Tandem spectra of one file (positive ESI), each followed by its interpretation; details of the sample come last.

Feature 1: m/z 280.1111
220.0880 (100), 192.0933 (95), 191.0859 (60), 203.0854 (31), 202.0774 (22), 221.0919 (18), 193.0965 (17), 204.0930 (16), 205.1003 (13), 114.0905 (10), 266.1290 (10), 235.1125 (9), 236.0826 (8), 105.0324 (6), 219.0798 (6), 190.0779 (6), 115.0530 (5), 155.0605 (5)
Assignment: Best ion formula, uncertain: C12H19NNaO5+. Another ion of the same compound would help confirm this. Much of the strong signal is not assigned to this ion. RT = 4.8 min

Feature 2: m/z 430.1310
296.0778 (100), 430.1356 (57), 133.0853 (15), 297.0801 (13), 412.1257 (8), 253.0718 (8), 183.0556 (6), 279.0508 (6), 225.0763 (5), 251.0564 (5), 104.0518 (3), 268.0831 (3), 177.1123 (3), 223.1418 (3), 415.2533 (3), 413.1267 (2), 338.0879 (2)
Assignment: [M+H]+ of C19H19N5O7, probably O=c1[nH]c(=O)c2nc(-c3c[nH]c4ccccc34)c(=O)n(CC(O)C(O)C(O)CO)c2[nH]1. Class: Pteridines and derivatives. RT = 4.4 min.
Ranked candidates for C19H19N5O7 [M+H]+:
O=c1[nH]c(=O)c2nc(-c3c[nH]c4ccccc34)c(=O)n(CC(O)C(O)C(O)CO)c2[nH]1: 0.73
something else: 0.27
Assigned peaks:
133.0853 C6H13O3+
183.0556 C11H7N2O+
412.1257 C19H18N5O6+ (loss of H2O)
430.1356 C19H20N5O7+ precursor

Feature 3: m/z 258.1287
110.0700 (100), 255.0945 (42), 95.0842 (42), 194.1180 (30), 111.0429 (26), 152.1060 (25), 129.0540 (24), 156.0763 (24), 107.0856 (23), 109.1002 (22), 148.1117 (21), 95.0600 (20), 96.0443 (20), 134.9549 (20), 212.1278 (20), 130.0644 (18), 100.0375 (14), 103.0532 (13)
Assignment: Best ion formula, uncertain: C12H20NO5+. A better scan would help confirm this. RT = 4.9 min.
Assigned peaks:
95.0842 C7H11+
96.0443 C5H6NO+
100.0375 C4H6NO2+
103.0532 C8H7+
107.0856 C8H11+
109.1002 C8H13+
111.0429 C6H7O2+
129.0540 C6H9O3+
130.0644 C9H8N+
148.1117 C10H14N+
152.1060 C9H14NO+
194.1180 C11H16NO2+ (loss of CH2O2 + H2O)
212.1278 C11H18NO3+ (loss of CH2O2)

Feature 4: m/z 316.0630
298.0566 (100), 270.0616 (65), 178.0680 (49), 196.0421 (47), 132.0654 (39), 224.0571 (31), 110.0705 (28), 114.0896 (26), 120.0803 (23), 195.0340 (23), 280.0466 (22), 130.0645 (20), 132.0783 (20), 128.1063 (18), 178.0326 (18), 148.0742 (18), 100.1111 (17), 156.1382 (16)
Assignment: Low-mass fragments fit 100.1111 C6H14N+. Formula candidates: C12H14NO9+ (91% of fragment height). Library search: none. RT = 5.0 min

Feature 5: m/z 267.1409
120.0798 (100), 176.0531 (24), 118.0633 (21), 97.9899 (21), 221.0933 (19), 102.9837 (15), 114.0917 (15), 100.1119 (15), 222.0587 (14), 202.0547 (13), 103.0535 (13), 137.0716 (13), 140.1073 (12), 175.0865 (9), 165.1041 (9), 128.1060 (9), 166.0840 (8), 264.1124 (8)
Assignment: Low-mass fragments fit 100.1119 C6H14N+. No confident formula. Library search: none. RT = 4.5 min

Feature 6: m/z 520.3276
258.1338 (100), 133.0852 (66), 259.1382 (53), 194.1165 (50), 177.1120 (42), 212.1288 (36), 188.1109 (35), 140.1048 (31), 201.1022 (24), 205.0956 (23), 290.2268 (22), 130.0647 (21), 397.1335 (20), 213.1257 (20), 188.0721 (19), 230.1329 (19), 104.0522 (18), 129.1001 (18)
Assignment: Best ion formula, uncertain: C22H50NO12+. A better scan would help confirm this. RT = 4.9 min.
Assigned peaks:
133.0852 C6H13O3+
177.1120 C8H17O4+
194.1165 C11H16NO2+
212.1288 C11H18NO3+
213.1257 C15H17O+
258.1338 C12H20NO5+

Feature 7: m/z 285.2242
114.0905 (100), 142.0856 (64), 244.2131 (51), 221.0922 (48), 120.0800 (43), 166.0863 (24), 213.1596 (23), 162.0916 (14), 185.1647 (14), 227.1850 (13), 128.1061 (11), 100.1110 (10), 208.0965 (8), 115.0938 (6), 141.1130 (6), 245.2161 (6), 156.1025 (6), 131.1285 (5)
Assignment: Low-mass fragments fit 131.1285 C5H15N4+, 100.1110 C6H14N+. No confident formula. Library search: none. RT = 4.6 min

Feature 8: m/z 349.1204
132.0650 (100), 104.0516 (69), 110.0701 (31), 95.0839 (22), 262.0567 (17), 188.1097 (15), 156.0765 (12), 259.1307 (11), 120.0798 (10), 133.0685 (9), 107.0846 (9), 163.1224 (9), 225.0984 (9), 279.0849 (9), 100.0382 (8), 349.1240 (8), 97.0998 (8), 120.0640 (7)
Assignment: Formula candidates: C17H21N2O4S+ (96% of fragment height). If right, neutral C17H20N2O4S, [M+H]+. Assuming C17H21N2O4S+: fragment formulas: 259.1307 C16H19O3+, 163.1224 C10H15N2+, 132.0650 C5H10NO3+, 120.0798 C8H10N+, 120.0640 C4H10NO3+, 107.0846 C8H11+, 104.0516 C4H10NS+, 100.0382 C4H6NO2+, 97.0998 C7H13+, 95.0839 C7H11+. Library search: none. RT = 5.0 min

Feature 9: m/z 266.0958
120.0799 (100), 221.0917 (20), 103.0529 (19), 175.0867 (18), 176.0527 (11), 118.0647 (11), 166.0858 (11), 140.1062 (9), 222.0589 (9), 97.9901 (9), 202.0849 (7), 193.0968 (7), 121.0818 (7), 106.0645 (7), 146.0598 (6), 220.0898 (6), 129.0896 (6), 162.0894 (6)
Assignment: Formula candidates: C12H16N3O2S+ (78% of fragment height). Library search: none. RT = 4.6 min

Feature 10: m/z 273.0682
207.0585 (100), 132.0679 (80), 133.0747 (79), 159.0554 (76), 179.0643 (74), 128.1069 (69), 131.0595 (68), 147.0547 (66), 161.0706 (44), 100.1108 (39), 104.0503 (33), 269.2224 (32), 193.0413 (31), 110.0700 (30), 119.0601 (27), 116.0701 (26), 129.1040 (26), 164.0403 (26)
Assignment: Best ion formula, uncertain: C14H13N2O2S+. RT = 4.9 min.
Assigned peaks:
119.0601 C7H7N2+
131.0595 C8H7N2+
133.0747 C8H9N2+
147.0547 C8H7N2O+
159.0554 C9H7N2O+
161.0706 C9H9N2O+
193.0413 C9H9N2OS+ (loss of C5H4O)
207.0585 C10H11N2OS+ (loss of C4H2O)

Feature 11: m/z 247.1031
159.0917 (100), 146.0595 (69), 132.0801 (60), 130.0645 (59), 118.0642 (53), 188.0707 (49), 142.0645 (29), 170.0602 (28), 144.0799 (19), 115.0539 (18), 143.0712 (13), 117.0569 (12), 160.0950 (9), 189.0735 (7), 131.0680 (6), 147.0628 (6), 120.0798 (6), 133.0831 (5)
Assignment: Tentatively N-Acetyltryptophan, CC(=O)NC(Cc1c[nH]c2ccccc12)C(=O)O or a related isomer (C13H14N2O3, [M+H]+). RT = 4.9 min.
Assigned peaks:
115.0539 C9H7+
118.0642 C8H8N+
120.0798 C8H10N+
130.0645 C9H8N+
132.0801 C9H10N+
142.0645 C10H8N+
143.0712 C7H11O3+
144.0799 C10H10N+
146.0595 C9H8NO+
159.0917 C10H11N2+ (loss of C3H4O3)
170.0602 C11H8NO+ (loss of C2H7NO2)
188.0707 C11H10NO2+ (loss of C2H5NO)

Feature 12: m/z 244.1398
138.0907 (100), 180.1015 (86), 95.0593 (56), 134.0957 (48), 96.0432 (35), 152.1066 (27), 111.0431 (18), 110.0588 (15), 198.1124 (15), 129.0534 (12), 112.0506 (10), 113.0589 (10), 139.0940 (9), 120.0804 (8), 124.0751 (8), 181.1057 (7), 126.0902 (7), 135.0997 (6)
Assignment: No confident formula. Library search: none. RT = 4.5 min

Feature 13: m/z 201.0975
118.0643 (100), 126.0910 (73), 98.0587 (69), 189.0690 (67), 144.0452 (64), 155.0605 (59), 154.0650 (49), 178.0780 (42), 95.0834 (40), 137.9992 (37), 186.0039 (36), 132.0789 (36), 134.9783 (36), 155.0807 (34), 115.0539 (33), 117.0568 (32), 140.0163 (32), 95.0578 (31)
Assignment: No confident formula. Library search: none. RT = 5.0 min

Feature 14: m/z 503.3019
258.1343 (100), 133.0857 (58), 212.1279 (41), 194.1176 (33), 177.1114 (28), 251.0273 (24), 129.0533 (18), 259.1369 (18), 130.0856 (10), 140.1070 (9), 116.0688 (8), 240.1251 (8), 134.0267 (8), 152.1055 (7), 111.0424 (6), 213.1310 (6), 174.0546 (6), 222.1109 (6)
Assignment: Ion formula C22H47O12+; adduct and structure open. A better scan would help confirm this. Much of the strong signal is not assigned to this ion. RT = 4.8 min

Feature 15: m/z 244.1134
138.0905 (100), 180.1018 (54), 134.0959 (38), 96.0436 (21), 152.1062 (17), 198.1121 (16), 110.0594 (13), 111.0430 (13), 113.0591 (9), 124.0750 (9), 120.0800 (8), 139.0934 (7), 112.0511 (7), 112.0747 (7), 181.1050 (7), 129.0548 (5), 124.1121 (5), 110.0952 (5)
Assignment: Ion C11H18NO5+, likely [M+H]+ of C11H17NO5; structure open. A better scan would help confirm this. RT = 4.6 min.
Assigned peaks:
96.0436 C5H6NO+
110.0594 C6H8NO+
110.0952 C7H12N+
111.0430 C6H7O2+
112.0747 C6H10NO+
113.0591 C6H9O2+
120.0800 C8H10N+
124.0750 C7H10NO+
124.1121 C8H14N+
129.0548 C6H9O3+
134.0959 C9H12N+
138.0905 C8H12NO+
152.1062 C9H14NO+ (loss of C2H4O4)
180.1018 C10H14NO2+ (loss of CH2O2 + H2O)
198.1121 C10H16NO3+ (loss of CH2O2)

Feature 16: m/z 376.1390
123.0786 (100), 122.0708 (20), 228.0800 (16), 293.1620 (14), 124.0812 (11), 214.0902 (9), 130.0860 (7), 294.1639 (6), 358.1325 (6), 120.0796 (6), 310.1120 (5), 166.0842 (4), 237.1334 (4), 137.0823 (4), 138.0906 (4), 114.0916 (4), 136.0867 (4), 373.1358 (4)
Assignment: Formula candidates: C16H26NO7S+ (91% of fragment height). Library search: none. RT = 4.4 min

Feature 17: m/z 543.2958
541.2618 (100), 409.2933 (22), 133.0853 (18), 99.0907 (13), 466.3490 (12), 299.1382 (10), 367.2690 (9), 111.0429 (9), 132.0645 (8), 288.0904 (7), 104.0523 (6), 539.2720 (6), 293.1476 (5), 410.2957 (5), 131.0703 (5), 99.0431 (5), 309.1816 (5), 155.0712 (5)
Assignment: Best ion formula, uncertain: C24H47O13+. A better scan would help confirm this. Much of the strong signal is not assigned to this ion. RT = 4.8 min

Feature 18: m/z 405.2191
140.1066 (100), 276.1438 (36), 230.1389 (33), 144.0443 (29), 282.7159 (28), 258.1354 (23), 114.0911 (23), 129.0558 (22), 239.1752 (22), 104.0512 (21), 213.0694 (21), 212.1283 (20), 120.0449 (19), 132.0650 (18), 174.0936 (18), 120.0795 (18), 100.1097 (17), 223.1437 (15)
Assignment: Low-mass fragments fit 100.1097 C6H14N+. Formula candidates: C18H33N2O8+ (85% of fragment height); C22H33N2O3S+ (95% of fragment height). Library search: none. RT = 4.7 min

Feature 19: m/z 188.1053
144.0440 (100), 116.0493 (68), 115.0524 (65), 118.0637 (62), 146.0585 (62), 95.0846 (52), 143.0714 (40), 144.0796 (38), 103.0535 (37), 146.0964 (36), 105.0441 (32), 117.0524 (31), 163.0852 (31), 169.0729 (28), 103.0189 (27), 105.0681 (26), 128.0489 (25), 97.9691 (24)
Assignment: Neutral losses: C2H2O to 146.0964, C3H6 to 146.0585. Formula candidates: C12H14NO+ (79% of fragment height). Assuming C12H14NO+: fragment formulas: 146.0964 C10H12N+, 146.0585 C9H8NO+, 144.0796 C10H10N+, 144.0440 C9H6NO+, 128.0489 C9H6N+, 118.0637 C8H8N+, 116.0493 C8H6N+, 115.0524 C9H7+, 105.0681 C8H9+, 103.0535 C8H7+, 95.0846 C7H11+. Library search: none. RT = 4.9 min

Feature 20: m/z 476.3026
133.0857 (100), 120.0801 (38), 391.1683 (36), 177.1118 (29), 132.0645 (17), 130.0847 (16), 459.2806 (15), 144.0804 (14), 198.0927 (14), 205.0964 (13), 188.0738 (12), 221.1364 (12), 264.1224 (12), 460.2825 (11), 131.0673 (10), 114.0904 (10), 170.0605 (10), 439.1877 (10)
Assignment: Best ion formula, uncertain: C20H46NO11+. RT = 4.7 min.
Assigned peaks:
133.0857 C6H13O3+
170.0605 C11H8NO+
177.1118 C8H17O4+
221.1364 C10H21O5+
459.2806 C20H43O11+ (loss of NH3)

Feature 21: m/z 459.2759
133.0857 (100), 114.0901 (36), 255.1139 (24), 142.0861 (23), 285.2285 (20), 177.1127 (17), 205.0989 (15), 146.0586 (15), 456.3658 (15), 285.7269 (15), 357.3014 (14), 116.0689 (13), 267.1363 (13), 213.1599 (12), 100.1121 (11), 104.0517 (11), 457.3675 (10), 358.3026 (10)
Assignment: Ion formula C20H43O11+; adduct and structure open. A better scan would help confirm this. RT = 4.7 min

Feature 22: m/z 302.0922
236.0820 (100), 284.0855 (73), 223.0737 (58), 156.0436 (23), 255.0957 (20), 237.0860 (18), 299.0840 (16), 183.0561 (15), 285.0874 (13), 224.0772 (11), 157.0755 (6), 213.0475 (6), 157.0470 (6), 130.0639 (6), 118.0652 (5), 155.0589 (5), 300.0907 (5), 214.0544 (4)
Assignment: Formula candidates: C15H16N3O2S+ (80% of fragment height). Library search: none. RT = 4.7 min

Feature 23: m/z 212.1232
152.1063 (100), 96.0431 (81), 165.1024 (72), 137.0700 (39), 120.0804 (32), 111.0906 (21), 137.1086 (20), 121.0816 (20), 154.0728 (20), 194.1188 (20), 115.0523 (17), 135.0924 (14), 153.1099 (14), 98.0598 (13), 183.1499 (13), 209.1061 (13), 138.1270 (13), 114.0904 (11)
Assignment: No confident formula. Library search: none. RT = 4.8 min

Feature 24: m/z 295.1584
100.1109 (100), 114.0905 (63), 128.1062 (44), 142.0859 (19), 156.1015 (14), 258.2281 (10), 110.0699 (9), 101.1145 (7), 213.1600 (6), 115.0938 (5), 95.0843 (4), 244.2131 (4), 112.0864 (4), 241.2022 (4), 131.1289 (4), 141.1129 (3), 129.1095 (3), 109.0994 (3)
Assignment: Low-mass fragments fit 100.1109 C6H14N+. Formula candidates: C10H23N4O6+ (75% of fragment height). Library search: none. RT = 5.0 min

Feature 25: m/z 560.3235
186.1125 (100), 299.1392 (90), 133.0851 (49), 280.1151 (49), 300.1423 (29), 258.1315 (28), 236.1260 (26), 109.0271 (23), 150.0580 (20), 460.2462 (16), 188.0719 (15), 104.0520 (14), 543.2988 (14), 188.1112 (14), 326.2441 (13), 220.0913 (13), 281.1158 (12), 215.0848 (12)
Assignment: Neutral losses: NH3 to 543.2988. Formula candidates: C28H50NO8S+ (97% of fragment height). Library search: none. RT = 4.8 min

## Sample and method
Species: Photorhabdus or Xenorhabdus
Mass spectrometer: impact
Study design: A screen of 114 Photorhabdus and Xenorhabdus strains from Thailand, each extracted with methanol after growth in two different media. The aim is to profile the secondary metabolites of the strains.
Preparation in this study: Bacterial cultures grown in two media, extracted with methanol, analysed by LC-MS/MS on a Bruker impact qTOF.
Method: Bruker impact qTOF LC-MS/MS
Material: bacterial culture extract
Extract: methanol
Title: PhotoXeno Thai screen
Accession: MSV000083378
